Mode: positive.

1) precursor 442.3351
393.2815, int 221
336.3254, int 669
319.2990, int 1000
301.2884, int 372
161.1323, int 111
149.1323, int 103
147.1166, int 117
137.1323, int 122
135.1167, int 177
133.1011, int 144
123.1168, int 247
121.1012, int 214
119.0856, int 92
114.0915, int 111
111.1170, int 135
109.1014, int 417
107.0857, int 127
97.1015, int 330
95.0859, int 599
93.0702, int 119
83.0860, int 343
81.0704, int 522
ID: By mass alone: 135.1167 C10H15+, 133.1011 C10H13+, 123.1168 C9H15+, 121.1012 C9H13+, 119.0856 C9H11+, 114.0915 C6H12NO+, 111.1170 C8H15+, 109.1014 C8H13+, 107.0857 C8H11+, 97.1015 C7H13+, 95.0859 C7H11+, 93.0702 C7H9+, 83.0860 C6H11+, 81.0704 C6H9+. Observed at 732 s.

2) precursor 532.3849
497.3909, int 295
299.2589, int 415 C18H35O3+
281.2474, int 302 C18H33O2+
263.2368, int 501 C18H31O+
245.2264, int 365 C18H29+
239.1640, int 525 C14H23O3+
203.1277, int 1000 C10H19O4+
135.1166, int 344 C10H15+
133.1013, int 390 C10H13+
125.0963, int 553 C8H13O+
123.1170, int 306 C9H15+
121.1014, int 453 C9H13+
119.0859, int 335 C9H11+
111.1172, int 453 C8H15+
109.1015, int 724 C8H13+
107.0859, int 492 C8H11+
97.1017, int 598 C7H13+
95.0860, int 841 C7H11+
93.0704, int 381 C7H9+
85.0654, int 313 C5H9O+
83.0862, int 563 C6H11+
81.0705, int 677 C6H9+
ID: Tentative composition C28H54NO8+. This spectrum alone may not be enough to confirm it. Confidence 0.52. Observed at 733 s.

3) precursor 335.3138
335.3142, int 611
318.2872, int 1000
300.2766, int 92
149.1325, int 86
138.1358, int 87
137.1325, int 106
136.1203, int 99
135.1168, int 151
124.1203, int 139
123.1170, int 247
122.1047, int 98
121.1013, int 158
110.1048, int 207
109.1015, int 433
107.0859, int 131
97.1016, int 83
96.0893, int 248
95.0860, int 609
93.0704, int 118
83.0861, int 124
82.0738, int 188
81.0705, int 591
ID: The ion is C22H40NO+. What was isolated is the M+1 isotope of that ion. Confidence 0.96. Observed at 733 s.

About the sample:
Source given for the study: Microbiota
Acquired on: Q Exactive
Method: Q Exactive
Material: coral reef dissolved organic matter
Study: 190325 TX CU18 MCSMAC MeOH H20 FA
Keywords: DOM, Coral Reef
Accession: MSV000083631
